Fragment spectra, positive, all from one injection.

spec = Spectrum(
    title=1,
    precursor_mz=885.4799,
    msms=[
    (67.0549,29,"C5H7+"),
    (69.0342,45,"C4H5O+"),
    (69.0705,14,"C5H9+"),
    (71.0861,35,"C5H11+"),
    (73.0289,68,"C3H5O2+"),
    (81.0340,40,"C5H5O+"),
    (81.0704,29,"C6H9+"),
    (85.0287,95,"C4H5O2+"),
    (91.0394,47,"C3H7O3+"),
    (92.0867,19),
    (93.0703,27,"C7H9+"),
    (95.0860,15,"C7H11+"),
    (97.0285,93,"C5H5O2+"),
    (99.0443,13,"C5H7O2+"),
    (127.0387,26,"C6H7O3+"),
    (145.1010,13,"C11H13+"),
    (163.1117,25,"C11H15O+"),
    (185.0420,13,"C6H10NaO5+"),
    (249.1098,30,"C12H18NaO4+"),
    (313.2728,15,"C19H37O3+"),
    (347.0944,34,"C12H20NaO10+"),
    (405.1350,68,"C15H26NaO11+"),
    (467.1875,72,"C21H32NaO10+"),
    (497.3080,84,"C25H46NaO8+"),
    (629.2398,43,"C27H42NaO15+"),
    (659.3588,93,"C31H56NaO13+"),
    (723.4326,29,"C39H63O12+"),
    (885.4785,999,"precursor")
]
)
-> Likely formula C43H74O17 ([M+Na]+, ion C43H74NaO17+). Confidence 0.81. Collision energy 27.5.

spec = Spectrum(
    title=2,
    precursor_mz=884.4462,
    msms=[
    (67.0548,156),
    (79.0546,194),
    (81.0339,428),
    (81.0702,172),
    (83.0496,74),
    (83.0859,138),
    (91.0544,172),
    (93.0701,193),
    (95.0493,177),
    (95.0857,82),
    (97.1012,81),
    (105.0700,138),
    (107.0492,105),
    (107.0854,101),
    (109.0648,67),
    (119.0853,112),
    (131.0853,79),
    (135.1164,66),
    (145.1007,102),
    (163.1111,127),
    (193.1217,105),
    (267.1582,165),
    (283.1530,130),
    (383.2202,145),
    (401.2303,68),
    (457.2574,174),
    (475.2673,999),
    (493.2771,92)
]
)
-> Fragments with one fitting formula: 145.1007 C11H13+, 135.1164 C10H15+, 131.0853 C10H11+, 119.0853 C9H11+, 109.0648 C7H9O+, 107.0854 C8H11+, 107.0492 C7H7O+, 105.0700 C8H9+, 97.1012 C7H13+, 95.0857 C7H11+, 95.0493 C6H7O+, 93.0701 C7H9+, 91.0544 C7H7+, 83.0859 C6H11+, 83.0496 C5H7O+, 81.0702 C6H9+, 81.0339 C5H5O+, 79.0546 C6H7+. Collision energy 27.5.

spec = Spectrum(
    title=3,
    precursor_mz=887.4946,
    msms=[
    (67.0548,30,"C5H7+"),
    (69.0341,45,"C4H5O+"),
    (69.0704,12,"C5H9+"),
    (71.0861,19,"C5H11+"),
    (73.0289,54,"C3H5O2+"),
    (79.0546,21,"C6H7+"),
    (81.0339,32,"C5H5O+"),
    (81.0703,37,"C6H9+"),
    (85.0288,83,"C4H5O2+"),
    (91.0392,34,"C3H7O3+"),
    (91.0544,23,"C7H7+"),
    (93.0701,26,"C7H9+"),
    (95.0858,27,"C7H11+"),
    (97.0285,69,"C5H5O2+"),
    (101.0232,22,"C4H5O3+"),
    (105.0701,16,"C8H9+"),
    (109.0288,14,"C6H5O2+"),
    (127.0388,26,"C6H7O3+"),
    (243.0831,21,"C9H16NaO6+"),
    (313.2746,13),
    (347.0936,34,"C12H20NaO10+"),
    (405.1356,60,"C15H26NaO11+"),
    (469.2032,88,"C21H34NaO10+"),
    (497.3084,54,"C25H46NaO8+"),
    (631.2564,69,"C27H44NaO15+"),
    (659.3600,48,"C31H56NaO13+"),
    (725.4354,21),
    (887.4940,999,"precursor")
]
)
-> Likely formula C43H76O17 ([M+Na]+, ion C43H76NaO17+). Confidence 0.76. Collision energy 27.5.

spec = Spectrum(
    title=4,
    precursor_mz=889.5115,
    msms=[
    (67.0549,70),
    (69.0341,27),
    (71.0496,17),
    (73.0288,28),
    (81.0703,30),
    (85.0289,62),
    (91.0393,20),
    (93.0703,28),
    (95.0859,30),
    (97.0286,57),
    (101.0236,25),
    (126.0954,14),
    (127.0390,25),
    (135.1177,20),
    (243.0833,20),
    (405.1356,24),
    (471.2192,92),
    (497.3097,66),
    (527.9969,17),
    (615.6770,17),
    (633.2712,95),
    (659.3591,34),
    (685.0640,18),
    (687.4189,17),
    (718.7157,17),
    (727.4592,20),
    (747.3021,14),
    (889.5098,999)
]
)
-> Precursor loses C6H10O5 to 727.4592. Fragments with one fitting formula: 127.0390 C6H7O3+, 101.0236 C4H5O3+, 97.0286 C5H5O2+, 95.0859 C7H11+, 93.0703 C7H9+, 91.0393 C3H7O3+, 81.0703 C6H9+, 73.0288 C3H5O2+, 71.0496 C4H7O+. Collision energy 27.5.

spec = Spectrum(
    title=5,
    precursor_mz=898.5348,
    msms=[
    (67.0549,283,"C5H7+"),
    (69.0705,141,"C5H9+"),
    (71.0861,287,"C5H11+"),
    (79.0547,251,"C6H7+"),
    (81.0703,204,"C6H9+"),
    (83.0496,129,"C5H7O+"),
    (83.0860,121,"C6H11+"),
    (85.0287,186,"C4H5O2+"),
    (85.1015,134,"C6H13+"),
    (91.0391,87,"C3H7O3+"),
    (91.0543,175,"C7H7+"),
    (93.0700,227,"C7H9+"),
    (95.0856,246,"C7H11+"),
    (97.0286,156,"C5H5O2+"),
    (107.0492,105,"C7H7O+"),
    (107.0858,124,"C8H11+"),
    (109.1013,114,"C8H13+"),
    (111.0442,141,"C6H7O2+"),
    (117.0697,98,"C9H9+"),
    (135.1165,167,"C10H15+"),
    (145.1008,224,"C11H13+"),
    (163.1110,189,"C11H15O+"),
    (191.1064,109,"C12H15O2+"),
    (209.1167,282,"C12H17O3+"),
    (283.1531,999,"C15H23O5+"),
    (313.2728,843,"C19H37O3+"),
    (521.3828,775,"C31H53O6+"),
    (539.3883,110)
]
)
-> Best ion formula, uncertain: C43H80NO18+. Collision energy 27.5.

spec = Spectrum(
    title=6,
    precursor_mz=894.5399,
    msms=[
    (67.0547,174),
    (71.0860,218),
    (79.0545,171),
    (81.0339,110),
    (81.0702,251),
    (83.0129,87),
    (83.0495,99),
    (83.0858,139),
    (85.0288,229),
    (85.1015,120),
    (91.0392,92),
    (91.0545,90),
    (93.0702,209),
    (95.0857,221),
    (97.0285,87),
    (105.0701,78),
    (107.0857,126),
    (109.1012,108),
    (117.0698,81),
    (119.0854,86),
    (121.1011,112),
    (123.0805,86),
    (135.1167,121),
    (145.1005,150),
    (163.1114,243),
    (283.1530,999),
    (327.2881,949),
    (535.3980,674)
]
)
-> Fragments with one fitting formula: 163.1114 C11H15O+, 145.1005 C11H13+, 135.1167 C10H15+, 123.0805 C8H11O+, 121.1011 C9H13+, 119.0854 C9H11+, 117.0698 C9H9+, 109.1012 C8H13+, 107.0857 C8H11+, 105.0701 C8H9+, 97.0285 C5H5O2+, 95.0857 C7H11+, 93.0702 C7H9+, 91.0545 C7H7+, 91.0392 C3H7O3+, 85.1015 C6H13+, 85.0288 C4H5O2+, 83.0858 C6H11+, 83.0495 C5H7O+, 83.0129 C4H3O2+, 81.0702 C6H9+, 81.0339 C5H5O+, 79.0545 C6H7+, 71.0860 C5H11+, 67.0547 C5H7+. Collision energy 27.5.

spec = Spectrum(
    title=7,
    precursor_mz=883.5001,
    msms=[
    (67.0548,14,"C5H7+"),
    (69.0340,22,"C4H5O+"),
    (73.0288,25,"C3H5O2+"),
    (79.0547,17,"C6H7+"),
    (81.0341,16,"C5H5O+"),
    (81.0700,24,"C6H9+"),
    (85.0290,53,"C4H5O2+"),
    (85.1013,15,"C6H13+"),
    (91.0391,41,"C3H7O3+"),
    (93.0699,20,"C7H9+"),
    (95.0857,14,"C7H11+"),
    (97.0288,53,"C5H5O2+"),
    (109.1015,13,"C8H13+"),
    (127.0390,18,"C6H7O3+"),
    (147.1163,12,"C11H15+"),
    (164.1158,13),
    (243.0851,15,"C11H15O6+"),
    (347.0940,23,"C12H20NaO10+"),
    (405.1366,69,"C15H26NaO11+"),
    (465.2096,103,"C22H34NaO9+"),
    (497.3112,51,"C27H45O8+"),
    (527.5705,12),
    (627.2632,79,"C28H44NaO14+"),
    (659.3572,23),
    (883.4998,999,"precursor")
]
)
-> Likely formula C44H76O16 ([M+Na]+, ion C44H76NaO16+). Confidence 0.80. Collision energy 27.5.

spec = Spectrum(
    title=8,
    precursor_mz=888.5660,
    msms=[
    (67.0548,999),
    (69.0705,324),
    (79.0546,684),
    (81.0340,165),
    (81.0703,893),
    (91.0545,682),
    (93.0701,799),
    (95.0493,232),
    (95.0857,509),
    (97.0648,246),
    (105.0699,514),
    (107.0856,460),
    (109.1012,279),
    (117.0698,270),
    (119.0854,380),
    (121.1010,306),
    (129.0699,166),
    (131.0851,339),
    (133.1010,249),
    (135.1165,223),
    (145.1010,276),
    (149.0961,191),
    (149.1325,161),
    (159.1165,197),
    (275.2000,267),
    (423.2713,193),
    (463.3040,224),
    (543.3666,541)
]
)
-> Fragments with one fitting formula: 159.1165 C12H15+, 149.1325 C11H17+, 149.0961 C10H13O+, 145.1010 C11H13+, 135.1165 C10H15+, 133.1010 C10H13+, 131.0851 C10H11+, 129.0699 C10H9+, 121.1010 C9H13+, 119.0854 C9H11+, 117.0698 C9H9+, 109.1012 C8H13+, 107.0856 C8H11+, 105.0699 C8H9+, 97.0648 C6H9O+, 95.0857 C7H11+, 95.0493 C6H7O+, 93.0701 C7H9+, 91.0545 C7H7+, 81.0703 C6H9+, 81.0340 C5H5O+, 79.0546 C6H7+. Collision energy 27.5.

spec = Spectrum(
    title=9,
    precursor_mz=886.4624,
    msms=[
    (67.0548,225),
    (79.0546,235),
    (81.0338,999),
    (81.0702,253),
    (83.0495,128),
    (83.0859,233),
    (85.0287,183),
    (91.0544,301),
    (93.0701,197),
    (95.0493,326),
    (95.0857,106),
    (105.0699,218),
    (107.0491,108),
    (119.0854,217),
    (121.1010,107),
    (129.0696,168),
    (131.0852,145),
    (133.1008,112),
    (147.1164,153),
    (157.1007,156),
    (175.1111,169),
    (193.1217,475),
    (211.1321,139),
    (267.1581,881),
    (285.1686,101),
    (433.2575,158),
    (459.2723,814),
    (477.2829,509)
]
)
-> Fragments with one fitting formula: 157.1007 C12H13+, 147.1164 C11H15+, 133.1008 C10H13+, 131.0852 C10H11+, 129.0696 C10H9+, 121.1010 C9H13+, 119.0854 C9H11+, 107.0491 C7H7O+, 105.0699 C8H9+, 95.0857 C7H11+, 95.0493 C6H7O+, 93.0701 C7H9+, 91.0544 C7H7+, 85.0287 C4H5O2+, 83.0859 C6H11+, 83.0495 C5H7O+, 81.0702 C6H9+, 81.0338 C5H5O+, 79.0546 C6H7+. Collision energy 27.5.

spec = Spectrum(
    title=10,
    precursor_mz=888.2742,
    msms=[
    (85.0288,42,"C4H5O2+"),
    (135.0437,132,"C8H7O2+"),
    (145.0281,110,"C9H5O2+"),
    (163.0384,999,"C9H7O3+"),
    (325.0907,64,"C15H17O8+")
]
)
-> Best ion formula, uncertain: C38H50NO23+. Confidence 0.79. Collision energy 27.5.

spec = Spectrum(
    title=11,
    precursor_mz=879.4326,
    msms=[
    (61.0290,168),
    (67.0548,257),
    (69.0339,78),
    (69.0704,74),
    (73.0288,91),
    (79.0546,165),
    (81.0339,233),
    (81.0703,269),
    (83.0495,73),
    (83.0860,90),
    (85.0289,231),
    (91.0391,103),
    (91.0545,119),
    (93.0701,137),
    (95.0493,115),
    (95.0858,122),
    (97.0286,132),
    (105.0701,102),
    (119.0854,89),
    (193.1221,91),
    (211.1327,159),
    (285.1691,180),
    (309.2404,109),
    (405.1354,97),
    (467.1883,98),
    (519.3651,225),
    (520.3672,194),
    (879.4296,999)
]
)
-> Fragments with one fitting formula: 119.0854 C9H11+, 105.0701 C8H9+, 97.0286 C5H5O2+, 95.0858 C7H11+, 95.0493 C6H7O+, 93.0701 C7H9+, 91.0545 C7H7+, 91.0391 C3H7O3+, 85.0289 C4H5O2+, 83.0860 C6H11+, 83.0495 C5H7O+, 81.0703 C6H9+, 81.0339 C5H5O+, 79.0546 C6H7+, 73.0288 C3H5O2+, 69.0339 C4H5O+. Collision energy 27.5.

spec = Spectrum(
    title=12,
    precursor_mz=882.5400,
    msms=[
    (67.0549,249,"C5H7+"),
    (69.0704,116,"C5H9+"),
    (71.0861,248,"C5H11+"),
    (79.0547,166,"C6H7+"),
    (81.0339,474,"C5H5O+"),
    (81.0702,286,"C6H9+"),
    (83.0495,141,"C5H7O+"),
    (83.0859,229,"C6H11+"),
    (85.0288,354,"C4H5O2+"),
    (85.1016,138,"C6H13+"),
    (91.0545,221,"C7H7+"),
    (93.0701,104,"C7H9+"),
    (95.0492,188,"C6H7O+"),
    (95.0857,215,"C7H11+"),
    (97.0283,88,"C5H5O2+"),
    (105.0700,176,"C8H9+"),
    (109.1017,96,"C8H13+"),
    (119.0855,134,"C9H11+"),
    (147.1166,114,"C11H15+"),
    (157.1007,94,"C12H13+"),
    (175.1111,132,"C12H15O+"),
    (193.1218,309,"C12H17O2+"),
    (211.1321,314,"C12H19O3+"),
    (267.1577,116),
    (285.1687,430,"C15H25O5+"),
    (313.2727,551,"C19H37O3+"),
    (505.3872,92,"C31H53O5+"),
    (523.3978,999,"C31H55O6+")
]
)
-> Likely formula C43H76O17 ([M+NH4]+, ion C43H80NO17+). Confidence 0.81. Collision energy 27.5.

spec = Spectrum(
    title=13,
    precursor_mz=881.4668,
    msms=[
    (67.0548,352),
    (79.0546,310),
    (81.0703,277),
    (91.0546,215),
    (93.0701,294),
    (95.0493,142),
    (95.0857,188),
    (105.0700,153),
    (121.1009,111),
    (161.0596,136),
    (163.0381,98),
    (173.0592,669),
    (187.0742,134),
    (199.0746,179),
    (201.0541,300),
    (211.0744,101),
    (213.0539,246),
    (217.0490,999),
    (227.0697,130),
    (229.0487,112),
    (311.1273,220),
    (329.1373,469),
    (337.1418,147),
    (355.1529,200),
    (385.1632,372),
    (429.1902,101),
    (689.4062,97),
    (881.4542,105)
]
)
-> Fragments with one fitting formula: 121.1009 C9H13+, 105.0700 C8H9+, 95.0857 C7H11+, 95.0493 C6H7O+, 93.0701 C7H9+, 91.0546 C7H7+, 81.0703 C6H9+, 79.0546 C6H7+. Collision energy 27.5.

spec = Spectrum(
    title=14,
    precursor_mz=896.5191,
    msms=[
    (67.0549,187,"C5H7+"),
    (69.0704,76,"C5H9+"),
    (71.0861,265,"C5H11+"),
    (79.0547,88,"C6H7+"),
    (81.0703,269,"C6H9+"),
    (83.0859,188,"C6H11+"),
    (85.0289,160,"C4H5O2+"),
    (85.1015,153,"C6H13+"),
    (91.0390,90,"C3H7O3+"),
    (91.0545,184,"C7H7+"),
    (93.0702,161,"C7H9+"),
    (95.0859,243,"C7H11+"),
    (97.0287,134,"C5H5O2+"),
    (99.0079,204,"C4H3O3+"),
    (105.0701,146,"C8H9+"),
    (109.1013,122,"C8H13+"),
    (119.0854,100,"C9H11+"),
    (121.0646,103,"C8H9O+"),
    (133.1009,394,"C10H13+"),
    (151.1114,116,"C10H15O+"),
    (161.0960,194,"C11H13O+"),
    (179.1062,120,"C11H15O2+"),
    (189.0903,100,"C12H13O2+"),
    (225.1114,119,"C12H17O4+"),
    (281.1373,125,"C15H21O5+"),
    (299.1480,999,"C15H23O6+"),
    (313.2726,992,"C19H37O3+"),
    (537.3770,679,"C31H53O7+")
]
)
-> Likely formula C43H74O18 ([M+NH4]+, ion C43H78NO18+). Confidence 0.90. Collision energy 27.5.

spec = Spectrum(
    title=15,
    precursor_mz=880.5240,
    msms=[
    (61.0290,139,"C2H5O2+"),
    (67.0548,168,"C5H7+"),
    (69.0703,85,"C5H9+"),
    (71.0860,211,"C5H11+"),
    (79.0546,149,"C6H7+"),
    (81.0339,107,"C5H5O+"),
    (81.0703,225,"C6H9+"),
    (83.0130,98,"C4H3O2+"),
    (83.0494,90,"C5H7O+"),
    (83.0859,181,"C6H11+"),
    (85.0288,178,"C4H5O2+"),
    (85.1015,115,"C6H13+"),
    (91.0392,129,"C3H7O3+"),
    (91.0544,77,"C7H7+"),
    (93.0701,197,"C7H9+"),
    (95.0494,63,"C6H7O+"),
    (95.0857,201,"C7H11+"),
    (97.0285,118,"C5H5O2+"),
    (105.0699,71,"C8H9+"),
    (107.0857,110,"C8H11+"),
    (109.1012,97,"C8H13+"),
    (121.1009,63,"C9H13+"),
    (135.1164,127,"C10H15+"),
    (145.1008,162,"C11H13+"),
    (163.1112,257,"C11H15O+"),
    (283.1530,999,"C15H23O5+"),
    (313.2726,876,"C19H37O3+"),
    (521.3820,659,"C31H53O6+")
]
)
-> Likely formula C43H74O17 ([M+NH4]+, ion C43H78NO17+). Confidence 0.77. Collision energy 27.5.

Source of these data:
Organism listed for the study: Nerium oleander
MS platform: Q Exactive
Study: Reference metabolome of Nerium oleander, several tissues, redundant spectra removed
